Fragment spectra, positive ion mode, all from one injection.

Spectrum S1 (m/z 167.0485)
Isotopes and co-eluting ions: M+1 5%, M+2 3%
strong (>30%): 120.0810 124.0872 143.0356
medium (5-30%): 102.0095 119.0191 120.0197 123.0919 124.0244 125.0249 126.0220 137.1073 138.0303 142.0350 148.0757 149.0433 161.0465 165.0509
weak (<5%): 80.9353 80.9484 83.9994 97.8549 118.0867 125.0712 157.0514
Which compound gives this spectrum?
The ion is C4H11N2O3S+. This ion alone may not settle the call. Some main peaks are unassigned, so the spectrum may be mixed. RT 10.0 min. CE 30.

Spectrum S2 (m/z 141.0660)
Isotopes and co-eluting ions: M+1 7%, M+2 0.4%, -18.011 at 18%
strong (>30%): 123.0556 [C6H7N2O+]
medium (5-30%): 81.0454 [C4H5N2+] 95.0610 [C5H7N2+] 141.0661 [precursor]
weak (<5%): 79.8760 88.9677 121.1131
Which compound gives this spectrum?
Tentatively imidazole propionate, O=C(O)CCc1c[nH]cn1 (C6H8N2O2, [M+H]+). Likely class: Azoles. Estimated probability 0.53. RT 9.9 min. CE 30.
Ranked candidates for C6H8N2O2 [M+H]+: imidazole propionate, O=C(O)CCc1c[nH]cn1 (53%) | 2-(1,2-dihydropyrazin-2-yl)acetic acid, O=C(O)CC1C=NC=CN1 (5%) | other (42%)

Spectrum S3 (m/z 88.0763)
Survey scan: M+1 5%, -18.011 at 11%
strong (>30%): 70.0658 [C4H8N+] 88.0763 [precursor]
medium (5-30%): 58.0658 [C3H8N+] 59.0499 [C3H7O+]
weak (<5%): 53.0394 68.0501 68.9536 71.0498
What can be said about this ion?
C4H10NO+; most likely C4H9NO as [M+H]+. No structure assigned. Estimated probability 0.79. RT 10.1 min. CE 30.
Ranked candidates for C4H9NO [M+H]+: 2-methylazetidin-2-ol, CC1(O)CCN1 (4%) | 3-aminobut-3-en-2-ol, C=C(N)C(C)O (4%) | 1-imino-2-methylpropan-2-ol, CC(C)(O)C=N (3%) | other (89%)

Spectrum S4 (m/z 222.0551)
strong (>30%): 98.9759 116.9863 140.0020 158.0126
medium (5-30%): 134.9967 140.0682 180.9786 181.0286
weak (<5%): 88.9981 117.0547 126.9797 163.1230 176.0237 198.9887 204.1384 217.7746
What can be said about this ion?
Likely calcium adduct ion: CaC8H12N3O2+. Estimated probability 0.70. The spectrum may be mixed. RT 9.9 min. CE 30.

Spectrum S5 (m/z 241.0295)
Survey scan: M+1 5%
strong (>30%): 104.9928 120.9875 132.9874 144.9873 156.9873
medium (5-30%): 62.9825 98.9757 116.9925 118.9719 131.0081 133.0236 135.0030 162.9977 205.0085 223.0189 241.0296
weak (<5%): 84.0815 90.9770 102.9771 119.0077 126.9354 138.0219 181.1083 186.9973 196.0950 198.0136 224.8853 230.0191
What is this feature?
Mass differences fit H2O to 223.0189, 2 H2O to 205.0085. Tentative formulas, best first: C7H14O5PS+ (86% of fragment height). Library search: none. RT 9.9 min. CE 30.

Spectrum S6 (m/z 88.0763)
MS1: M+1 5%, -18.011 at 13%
strong (>30%): 70.0658 [C4H8N+] 88.0763 [precursor]
medium (5-30%): 59.0499 [C3H7O+]
weak (<5%): 51.9657 58.0660 61.0189 68.0502 71.0498 71.0692 85.8928
Identity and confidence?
C4H10NO+; most likely C4H9NO as [M+H]+. No structure assigned. Estimated probability 0.85. RT 9.9 min. CE 30.
Ranked candidates for C4H9NO [M+H]+: 3-aminobut-3-en-2-ol, C=C(N)C(C)O (12%) | 1-aminobut-3-en-1-ol, C=CCC(N)O (4%) | 2-methylazetidin-2-ol, CC1(O)CCN1 (4%) | other (80%)

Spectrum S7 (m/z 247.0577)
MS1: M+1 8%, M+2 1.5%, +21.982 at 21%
strong (>30%): 98.9847 [H4O4P+] 173.0211 [C3H10O6P+]
medium (5-30%): 124.0872
weak (<5%): 57.0342 75.0447 104.9927 116.9950 136.0619 140.0108 155.0103 247.0575 [precursor]
Identity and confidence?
Likely glycero-3-phospho-(1'-glycerol), O=P(O)(OCC(O)CO)OCC(O)CO (C6H15O8P, [M+H]+). Estimated probability 0.72. RT 10.0 min. CE 30.
Ranked candidates for C6H15O8P [M+H]+: glycero-3-phospho-(1'-glycerol), O=P(O)(OCC(O)CO)OCC(O)CO (72%) | O=P(O)(OCC(O)CO)OC(CO)CO (4%) | other (24%)

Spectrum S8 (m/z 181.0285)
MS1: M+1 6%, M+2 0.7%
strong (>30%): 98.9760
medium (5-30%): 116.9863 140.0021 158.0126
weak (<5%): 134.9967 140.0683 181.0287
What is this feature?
Likely calcium adduct ion: CaC6H9N2O2+. Estimated probability 0.89. RT 9.9 min. CE 30.

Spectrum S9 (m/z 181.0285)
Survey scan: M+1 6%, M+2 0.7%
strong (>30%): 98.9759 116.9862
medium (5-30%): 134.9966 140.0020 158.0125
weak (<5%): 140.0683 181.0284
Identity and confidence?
Likely calcium adduct ion: CaC6H9N2O2+. Estimated probability 0.89. RT 10.0 min. CE 30.

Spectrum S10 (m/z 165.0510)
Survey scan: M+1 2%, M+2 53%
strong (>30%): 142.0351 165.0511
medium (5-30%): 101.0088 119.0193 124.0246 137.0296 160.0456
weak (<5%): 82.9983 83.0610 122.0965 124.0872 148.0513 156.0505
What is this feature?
Likely magnesium adduct ion: MgC6H9N2O2+. Estimated probability 0.94. RT 10.0 min. CE 30.

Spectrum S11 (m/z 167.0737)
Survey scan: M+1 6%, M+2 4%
strong (>30%): 105.0374 [C4H9OS+ (*CCSCCO)] 167.0739 [precursor]
medium (5-30%): 61.0114 [C2H5S+] 87.0270 [C4H7S+] 144.0327
weak (<5%): 58.9957 77.0063 85.0112 121.0168 126.0222 162.0432
Best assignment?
Likely 2-[2-(2-hydroxyethylsulfanyl)ethoxy]ethanol, OCCOCCSCCO (C6H14O3S, [M+H]+). Estimated probability 0.71. RT 10.0 min. CE 30.
Ranked candidates for C6H14O3S [M+H]+: 2-[2-(2-hydroxyethylsulfanyl)ethoxy]ethanol, OCCOCCSCCO (71%) | other (29%)

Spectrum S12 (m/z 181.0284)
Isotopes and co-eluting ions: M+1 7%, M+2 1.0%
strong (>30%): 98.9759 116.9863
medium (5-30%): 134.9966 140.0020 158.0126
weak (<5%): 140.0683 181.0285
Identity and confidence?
Likely calcium adduct ion: CaC6H9N2O2+. Estimated probability 0.89. RT 10.0 min. CE 30.

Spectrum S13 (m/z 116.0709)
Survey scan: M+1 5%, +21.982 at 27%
strong (>30%): 70.0658 [C4H8N+ pyrrolinium (proline/pyrrolidine immonium)]
medium (5-30%): 116.0709 [precursor]
weak (<5%): 58.0658
What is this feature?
Likely Proline, O=C(O)C1CCCN1 (C5H9NO2, [M+H]+). Likely class: Carboxylic acids and derivatives. Estimated probability 0.75. RT 10.0 min. CE 30.
Ranked candidates for C5H9NO2 [M+H]+: Proline, O=C(O)C1CCCN1 (75%) | other (25%)

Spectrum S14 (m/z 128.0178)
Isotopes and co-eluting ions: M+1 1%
strong (>30%): 110.0076 [C2H5FNOS+] 128.0180 [precursor]
weak (<5%): 82.0487 82.0658 100.0761 108.0117 [C2H6NO2S+] 110.9915
What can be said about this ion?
Best ion formula, uncertain: C2H7FNO2S+. Estimated probability 0.58. RT 10.0 min. CE 30.
Ranked candidates for C2H6FNO2S [M+H]+: 2-aminoethanesulfonyl fluoride, NCCS(=O)(=O)F (33%) | other (67%)

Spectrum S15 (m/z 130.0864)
strong (>30%): 57.0706 [C4H9+] 74.0971 [C4H12N+] 84.0813 [C5H10N+] 130.0865 [precursor]
Best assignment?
C6H12NO2+; most likely C6H11NO2 as [M+H]+. No structure assigned. Likely class: Carboxylic acids and derivatives. Estimated probability 0.81. The spectrum may be mixed. RT 10.0 min. CE 30.
Ranked candidates for C6H11NO2 [M+H]+: Pipecolic acid, O=C(O)C1CCCCN1 (18%) | other (82%)

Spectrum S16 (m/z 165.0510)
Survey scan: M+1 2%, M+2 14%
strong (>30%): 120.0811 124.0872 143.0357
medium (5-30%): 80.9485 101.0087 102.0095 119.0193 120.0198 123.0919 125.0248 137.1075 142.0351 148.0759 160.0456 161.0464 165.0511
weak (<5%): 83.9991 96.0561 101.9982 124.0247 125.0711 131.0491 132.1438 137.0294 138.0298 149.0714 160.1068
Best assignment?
Likely magnesium adduct ion: MgC6H9N2O2+. A better scan would help confirm this. Estimated probability 0.92. RT 9.9 min. CE 30.

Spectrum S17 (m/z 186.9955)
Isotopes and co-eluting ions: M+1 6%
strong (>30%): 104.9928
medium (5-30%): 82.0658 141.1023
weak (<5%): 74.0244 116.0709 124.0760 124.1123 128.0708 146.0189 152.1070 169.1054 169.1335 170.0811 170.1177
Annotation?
No formula scored well. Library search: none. RT 9.9 min. CE 30.

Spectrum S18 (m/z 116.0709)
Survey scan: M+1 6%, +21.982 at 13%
strong (>30%): 70.0659 [C4H8N+ pyrrolinium (proline/pyrrolidine immonium)]
medium (5-30%): 116.0710 [precursor]
Annotation?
Proline, O=C(O)C1CCCN1; C5H9NO2, [M+H]+. No standard was run. Likely class: Carboxylic acids and derivatives. A better scan would help confirm this. Estimated probability 0.90. RT 9.9 min. CE 30.
Ranked candidates for C5H9NO2 [M+H]+: Proline, O=C(O)C1CCCN1 (90%) | other (10%)

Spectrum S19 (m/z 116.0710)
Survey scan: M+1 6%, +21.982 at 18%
strong (>30%): 70.0659 [C4H8N+ pyrrolinium (proline/pyrrolidine immonium)]
medium (5-30%): 116.0710 [precursor]
Best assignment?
Proline, O=C(O)C1CCCN1; C5H9NO2, [M+H]+. No standard was run. Likely class: Carboxylic acids and derivatives. A better scan would help confirm this. Estimated probability 0.90. RT 10.0 min. CE 30.
Ranked candidates for C5H9NO2 [M+H]+: Proline, O=C(O)C1CCCN1 (90%) | other (10%)

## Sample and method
Sample origin: Mus musculus
MS platform: Thermo Q Exactive HF-X Orbitrap
Study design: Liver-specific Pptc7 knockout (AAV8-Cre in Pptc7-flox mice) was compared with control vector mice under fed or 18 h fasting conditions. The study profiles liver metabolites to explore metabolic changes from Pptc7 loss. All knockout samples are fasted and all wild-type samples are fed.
This injection: treatment: fed (control); extract: acetonitrile/methanol/water 4/4/2; material: Liver; method: HILIC positive mode; genotype: wild type
Dataset: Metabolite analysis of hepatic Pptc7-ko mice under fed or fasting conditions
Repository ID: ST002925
